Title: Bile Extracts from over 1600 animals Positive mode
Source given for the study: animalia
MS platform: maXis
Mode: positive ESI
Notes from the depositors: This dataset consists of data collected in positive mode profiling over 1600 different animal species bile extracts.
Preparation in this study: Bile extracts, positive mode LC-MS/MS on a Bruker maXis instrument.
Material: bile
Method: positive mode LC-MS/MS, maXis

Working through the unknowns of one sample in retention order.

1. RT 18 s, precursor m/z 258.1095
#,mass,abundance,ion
1,184.0751,999,
2,104.1059,573,C5H14NO+
3,124.9994,514,C2H6O4P+
4,146.0936,249,
5,98.9863,106,
6,228.1327,100,
7,183.0724,94,
8,197.1267,93,
9,128.0839,89,
10,185.0707,82,
11,166.0585,80,
12,149.0946,70,
13,179.0434,68,
14,111.0534,66,
15,197.0976,65,
16,139.0914,63,
17,185.0927,62,C6H18O4P+
18,211.1168,61,
19,118.9476,60,
20,196.1019,59,
21,199.9849,55,
22,218.0028,55,
Annotation: Tentative composition C8H21NO6P+. Class: Glycerophospholipids.

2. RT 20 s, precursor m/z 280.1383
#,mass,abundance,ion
1,216.1211,999,C10H18NO4+
2,198.1091,513,
3,244.1193,504,C11H18NO5+
4,262.1295,277,C11H20NO6+
5,161.0699,212,
6,217.1159,140,
7,126.0913,130,C7H12NO+
8,152.1078,128,C9H14NO+
9,149.0216,127,C8H5O3+
10,127.0394,105,C6H7O3+
11,202.0794,105,
12,246.0883,105,
13,154.0767,104,
14,102.0899,103,C5H12NO+
15,127.0198,103,
16,198.0804,102,
17,112.0732,91,
18,143.0545,85,
19,146.0894,85,
20,144.0718,84,
21,148.0975,81,C6H14NO3+
22,130.0874,79,C6H12NO2+
Annotation: Tentative composition C11H22NO7+.
Chance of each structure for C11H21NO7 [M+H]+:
- CC(C)C(NCC(=O)C(O)C(O)C(O)CO)C(=O)O (21%)
- N-(1-deoxy-fructopyranos-1-yl)-valine betaine, CC(C)C(NCC1(O)OCC(O)C(O)C1O)C(=O)O (5%)
- N-(1-Deoxy-1-fructosyl)valine, CC(C)C(NCC1(O)OC(CO)C(O)C1O)C(=O)O (5%)
- not listed (69%)

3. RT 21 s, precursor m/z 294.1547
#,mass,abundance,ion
1,230.1400,999,C11H20NO4+
2,258.1378,356,
3,276.1440,316,C12H22NO6+
4,212.1285,295,C11H18NO3+
5,259.1425,177,
6,231.1453,168,
7,152.0558,123,C4H10NO5+
8,214.1040,119,
9,170.1171,114,C9H16NO2+
10,142.0505,107,C6H8NO3+
11,236.1025,102,
12,210.0752,102,C10H12NO4+
13,114.0864,97,
14,139.0497,94,
15,98.0992,89,
16,170.0914,89,
17,114.0535,86,C5H8NO2+
18,119.0855,86,C9H11+
19,213.1321,86,
20,145.0505,85,C6H9O4+
21,168.1029,85,C9H14NO2+
22,112.0394,84,C5H6NO2+
Annotation: Likely formula C12H23NO7 ([M+H]+, ion C12H24NO7+). This scan alone may not settle the call.

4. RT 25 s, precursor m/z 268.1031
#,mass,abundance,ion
1,137.0449,999,C5H5N4O+
2,152.0567,312,C5H6N5O+
3,136.0627,287,
4,135.0296,73,C5H3N4O+
5,119.0350,59,
6,136.9946,55,
7,153.0365,49,
8,153.0607,47,
9,167.1202,45,
10,110.0316,44,
11,110.0733,42,
12,138.0510,42,
13,136.9046,38,
14,137.1051,36,
15,206.9419,36,
16,166.0839,29,
17,114.0612,28,
18,138.0965,28,
19,168.0679,28,
20,151.0535,27,
21,187.0404,27,
22,150.0628,26,
Annotation: [M+H]+ of C10H13N5O4; best candidate, uncertain: 2'-Deoxyguanosine, N=c1nc(O)c2ncn(C3CC(O)C(CO)O3)c2[nH]1. This scan alone may not settle the call.
Chance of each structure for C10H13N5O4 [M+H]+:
- 2'-Deoxyguanosine, N=c1nc(O)c2ncn(C3CC(O)C(CO)O3)c2[nH]1 (54%)
- not listed (46%)

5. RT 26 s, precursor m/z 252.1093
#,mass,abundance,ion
1,136.0613,999,C5H6N5+
2,195.1116,517,
3,137.0461,318,C5H5N4O+
4,125.0642,165,
5,167.1122,134,
6,137.1078,83,C8H13N2+
7,98.0645,68,
8,195.0673,52,
9,137.0758,45,
10,188.9284,45,
11,238.1419,45,
12,95.0389,44,
13,136.0238,44,
14,162.0964,44,
15,203.9475,44,
16,109.0752,44,C6H9N2+
17,135.0610,44,
18,194.1304,44,
19,201.9304,43,
20,178.0599,42,C8H8N3O2+
21,178.1254,42,
22,201.0491,42,
Annotation: [M+H]+ of C10H13N5O3; a weak lead is Deoxyadenosine, Nc1ncnc2c1ncn2C1CC(O)C(CO)O1 or something close to it.
Chance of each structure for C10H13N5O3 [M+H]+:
- Deoxyadenosine, Nc1ncnc2c1ncn2C1CC(O)C(CO)O1 (39%)
- 5'-deoxyadenosine, CC1OC(n2cnc3c(N)ncnc32)C(O)C1O (6%)
- cordycepin, Nc1ncnc2c1ncn2C1OC(CO)CC1O (5%)
- not listed (50%)

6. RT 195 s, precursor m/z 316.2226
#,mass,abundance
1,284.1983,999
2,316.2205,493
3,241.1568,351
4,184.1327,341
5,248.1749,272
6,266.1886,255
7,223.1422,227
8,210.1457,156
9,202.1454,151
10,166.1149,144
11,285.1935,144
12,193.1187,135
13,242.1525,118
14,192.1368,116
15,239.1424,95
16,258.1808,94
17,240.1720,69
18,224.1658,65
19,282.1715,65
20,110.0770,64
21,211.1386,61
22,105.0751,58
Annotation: Precursor loses CH4O to 284.1983. Ranked ion formulas (unconfirmed): C15H30N3O4+, score 0.19.

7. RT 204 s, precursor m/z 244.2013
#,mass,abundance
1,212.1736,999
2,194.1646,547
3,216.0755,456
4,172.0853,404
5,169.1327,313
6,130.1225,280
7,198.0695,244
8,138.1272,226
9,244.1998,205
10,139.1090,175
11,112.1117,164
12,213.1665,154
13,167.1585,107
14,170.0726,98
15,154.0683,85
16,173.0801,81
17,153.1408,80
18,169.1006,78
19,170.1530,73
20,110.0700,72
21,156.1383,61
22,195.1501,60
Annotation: Fragments with one fitting formula: 112.1117 C7H14N+.

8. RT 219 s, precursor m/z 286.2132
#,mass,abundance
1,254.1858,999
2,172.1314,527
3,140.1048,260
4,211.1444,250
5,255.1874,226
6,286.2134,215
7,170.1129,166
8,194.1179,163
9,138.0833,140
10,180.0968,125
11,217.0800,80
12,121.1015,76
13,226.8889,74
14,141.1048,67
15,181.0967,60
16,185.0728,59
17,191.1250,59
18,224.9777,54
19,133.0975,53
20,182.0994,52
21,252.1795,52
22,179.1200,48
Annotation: Precursor loses CH4O to 254.1858. Fragments with one fitting formula: 121.1015 C9H13+.

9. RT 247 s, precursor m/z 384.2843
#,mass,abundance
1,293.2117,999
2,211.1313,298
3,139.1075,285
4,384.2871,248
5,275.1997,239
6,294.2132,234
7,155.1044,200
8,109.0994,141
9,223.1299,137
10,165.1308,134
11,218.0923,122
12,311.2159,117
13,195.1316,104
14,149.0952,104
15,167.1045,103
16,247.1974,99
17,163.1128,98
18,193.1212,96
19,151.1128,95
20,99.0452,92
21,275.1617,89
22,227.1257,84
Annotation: Fragments with one fitting formula: 151.1128 C10H15O+, 99.0452 C5H7O2+. Ranked ion formulas (unconfirmed): C20H38N3O4+, score 0.13.

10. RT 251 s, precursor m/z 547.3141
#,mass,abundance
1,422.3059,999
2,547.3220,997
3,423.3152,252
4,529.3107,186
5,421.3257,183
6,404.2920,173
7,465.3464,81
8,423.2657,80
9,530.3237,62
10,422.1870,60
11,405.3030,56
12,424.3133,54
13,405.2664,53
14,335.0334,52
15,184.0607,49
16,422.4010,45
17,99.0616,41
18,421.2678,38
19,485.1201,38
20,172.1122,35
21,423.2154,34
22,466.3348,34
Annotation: Likely formula C27H47NO8S ([M+H]+, ion C27H48NO8S+). The selected precursor is its M+1 isotope peak.

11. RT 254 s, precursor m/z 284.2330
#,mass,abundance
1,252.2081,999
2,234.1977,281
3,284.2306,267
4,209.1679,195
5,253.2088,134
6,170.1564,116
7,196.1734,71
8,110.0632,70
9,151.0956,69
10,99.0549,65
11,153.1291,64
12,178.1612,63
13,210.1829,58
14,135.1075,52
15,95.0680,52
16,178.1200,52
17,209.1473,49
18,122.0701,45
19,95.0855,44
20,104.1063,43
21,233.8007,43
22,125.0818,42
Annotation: Precursor loses CH4O to 252.2081. Ranked ion formulas (unconfirmed): C15H30N3O2+, score 0.13.

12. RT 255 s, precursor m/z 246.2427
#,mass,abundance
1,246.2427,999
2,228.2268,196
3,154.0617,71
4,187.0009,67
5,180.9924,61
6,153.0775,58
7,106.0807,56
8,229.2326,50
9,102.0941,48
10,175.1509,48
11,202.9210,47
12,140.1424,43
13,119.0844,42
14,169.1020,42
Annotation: Tentative composition C14H32NO2+. This scan alone may not settle the call.

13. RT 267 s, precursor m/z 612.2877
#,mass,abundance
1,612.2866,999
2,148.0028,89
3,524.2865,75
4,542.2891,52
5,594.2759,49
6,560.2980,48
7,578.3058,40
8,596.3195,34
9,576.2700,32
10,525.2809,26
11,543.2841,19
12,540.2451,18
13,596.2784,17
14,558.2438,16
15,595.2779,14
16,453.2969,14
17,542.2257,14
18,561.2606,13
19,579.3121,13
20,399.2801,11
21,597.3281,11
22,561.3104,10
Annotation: Tentative composition C32H44NaO10+. The selected precursor is its M+1 isotope peak.

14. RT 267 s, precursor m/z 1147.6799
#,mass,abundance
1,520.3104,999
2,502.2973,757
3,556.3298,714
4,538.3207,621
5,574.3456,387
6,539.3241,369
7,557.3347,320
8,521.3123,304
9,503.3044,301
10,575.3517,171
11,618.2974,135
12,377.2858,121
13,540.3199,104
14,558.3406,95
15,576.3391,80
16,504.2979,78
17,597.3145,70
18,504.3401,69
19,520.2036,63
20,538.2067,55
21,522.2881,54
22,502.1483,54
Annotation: Ion formula C58H103N2O16S2+; adduct and structure open. Some main peaks are unassigned, so the spectrum may be mixed.

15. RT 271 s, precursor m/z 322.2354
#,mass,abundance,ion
1,322.2365,999,C19H32NO3+ (precursor)
2,290.2101,539,C18H28NO2+
3,291.2133,129,
4,262.2176,95,C17H28NO+
5,179.1307,74,
6,123.0638,30,
7,136.0774,24,
8,263.2216,23,
9,192.1345,20,
10,180.1293,17,
11,122.0599,16,
12,137.0866,14,
13,206.1540,12,
Annotation: [M+H]+ of C19H31NO3; a weak lead is methyl 12-(5-hydroxy-6-methyl-2-pyridinyl)dodecanoate, COC(=O)CCCCCCCCCCCc1ccc(O)c(C)n1 or something close to it.
Chance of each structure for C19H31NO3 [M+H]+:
- methyl 12-(5-hydroxy-6-methyl-2-pyridinyl)dodecanoate, COC(=O)CCCCCCCCCCCc1ccc(O)c(C)n1 (27%)
- not listed (73%)

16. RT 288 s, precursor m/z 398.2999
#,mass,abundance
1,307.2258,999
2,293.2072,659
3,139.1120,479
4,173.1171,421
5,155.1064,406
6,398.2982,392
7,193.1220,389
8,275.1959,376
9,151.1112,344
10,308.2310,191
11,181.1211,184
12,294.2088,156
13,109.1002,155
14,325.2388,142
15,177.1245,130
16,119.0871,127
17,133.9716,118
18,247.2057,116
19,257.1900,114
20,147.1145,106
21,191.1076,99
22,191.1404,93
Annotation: Ranked ion formulas (unconfirmed): C21H40N3O4+, score 0.33.

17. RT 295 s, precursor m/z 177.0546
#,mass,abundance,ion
1,149.0224,999,C8H5O3+
2,121.0295,313,C7H5O2+
3,150.0264,162,
4,111.0432,36,
5,122.0272,36,
6,148.9838,31,
7,136.0925,24,
8,167.0038,23,
9,140.1241,22,
Annotation: [M+H-H2O]+ of C10H10O4; best candidate, uncertain: Monoethyl phthalate, CCOC(=O)c1ccccc1C(=O)O. Class: Benzene and substituted derivatives.
Chance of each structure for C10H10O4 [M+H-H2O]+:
- Monoethyl phthalate, CCOC(=O)c1ccccc1C(=O)O (60%)
- not listed (40%)

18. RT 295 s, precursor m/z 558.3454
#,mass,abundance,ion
1,255.2085,999,C19H27+
2,199.0199,282,C12H7OS+
3,256.2102,244,
4,309.2509,237,
5,327.2594,234,
6,385.2712,178,
7,253.1981,175,C16H29S+
8,217.0335,149,
9,403.2762,149,
10,504.3104,135,
11,199.1485,130,C15H19+
12,147.1169,111,C11H15+
13,328.2697,92,
14,255.1485,89,
15,173.1350,82,C10H21S+
16,161.1267,79,
17,250.1071,79,C13H16NO4+
18,442.2853,66,C20H44NO7S+
19,241.1914,65,
20,213.1601,62,
21,251.1157,59,
22,310.2552,59,
Annotation: Likely formula C29H51NO7S ([M+H]+, ion C29H52NO7S+). Class: Steroids and steroid derivatives. This scan alone may not settle the call.
Chance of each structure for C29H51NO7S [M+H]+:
- CC(CCCC(C)C1CCC2C3C(O)CC4CC(O)CCC4(C)C3CC(O)C12C)C(=O)NCCS(=O)(=O)O (41%)
- not listed (59%)

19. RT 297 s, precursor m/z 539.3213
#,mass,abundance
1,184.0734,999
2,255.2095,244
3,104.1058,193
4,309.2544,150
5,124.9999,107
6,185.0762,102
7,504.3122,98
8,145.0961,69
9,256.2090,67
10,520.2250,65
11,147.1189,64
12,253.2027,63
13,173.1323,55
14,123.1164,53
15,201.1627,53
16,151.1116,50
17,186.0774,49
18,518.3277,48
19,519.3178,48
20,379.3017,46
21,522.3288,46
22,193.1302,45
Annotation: Fragments with one fitting formula: 145.0961 C6H13N2O2+, 104.1058 C5H14NO+. Often a marker: 104.1058 (choline); isomers are possible.

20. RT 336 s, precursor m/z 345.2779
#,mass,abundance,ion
1,255.2089,999,C19H27+
2,256.2083,205,
3,173.1349,158,
4,147.1144,134,
5,159.1146,134,
6,309.2614,108,
7,161.1325,105,C12H17+
8,145.1019,101,C11H13+
9,253.1892,97,
10,187.1440,87,
11,199.1490,85,C15H19+
12,121.1008,83,C9H13+
13,227.1801,83,C17H23+
14,131.0845,80,C10H11+
15,327.2734,78,
16,273.2257,73,
17,149.1281,65,
18,213.1566,57,
19,107.0711,53,
20,327.0755,51,
21,274.2250,48,
22,110.1045,46,
Annotation: Tentative composition C23H37O2+. This scan alone may not settle the call.
Chance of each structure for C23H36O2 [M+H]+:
- Dimepregnen, CC(=O)C1C(C)CC2C3CC(C)C4=CC(O)CCC4(C)C3CCC21C (8%)
- CC(=O)C1C(C)(C)CC2C3CC=C4CC(O)CCC4(C)C3CCC21C (3%)
- CC1(OC2CCC3C4CC=C5CC(O)CCC5(C)C4CCC23C)CC1 (3%)
- CC(=O)C1(C)C(C)CC2C3CCC4=CC(O)CCC4(C)C3CCC21C (3%)
- not listed (83%)

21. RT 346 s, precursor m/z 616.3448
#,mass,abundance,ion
1,313.2725,999,C19H37O3+
2,188.0921,331,C8H14NO4+
3,184.0721,179,C5H15NO4P+
4,122.0629,154,
5,314.2777,152,
6,134.0586,114,C8H8NO+
7,104.1052,108,
8,533.2813,102,
9,220.0386,100,
10,514.2847,94,
11,532.2835,91,C22H47NO11P+
12,153.0784,88,
13,532.3151,87,
14,163.0156,86,C5H8O4P+
15,152.0621,79,
16,140.0689,76,C7H10NO2+
17,308.2166,74,
18,313.1837,73,C13H29O8+
19,189.0802,72,
20,170.0832,65,
21,274.0152,63,
22,335.1410,62,
Annotation: Tentative composition C27H55NO12P+.
Chance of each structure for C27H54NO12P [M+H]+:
- CCCCCCCCCCCCCCCC(=O)OCC(O)COP(=O)(O)OCCNCC1(O)OCC(O)C(O)C1O (16%)
- CCCCCCCCCCCCCCCC(=O)OC(CO)COP(=O)(O)OCCNCC1(O)OCC(O)C(O)C1O (10%)
- not listed (74%)

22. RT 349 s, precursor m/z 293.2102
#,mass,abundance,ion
1,151.1106,999,C10H15O+
2,95.0465,211,
3,214.9397,192,
4,184.0773,148,
5,107.0865,133,C8H11+
6,152.1037,132,
7,256.0186,123,
8,165.1276,105,C11H17O+
9,177.1206,93,
10,149.0977,86,
11,145.1043,83,
12,109.0980,82,
13,187.1204,81,
14,96.0476,77,
15,264.2134,77,
16,157.0965,70,
17,163.1029,70,
18,240.9987,69,
19,175.1082,64,
20,216.9773,63,
21,147.0813,63,C10H11O+
22,273.0053,60,
Annotation: Tentative composition C18H29O3+.
Chance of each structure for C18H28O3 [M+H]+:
- Mueggelone, CCC=CCC1OC1C=CC1CCCCCCCC(=O)O1 (10%)
- not listed (90%)
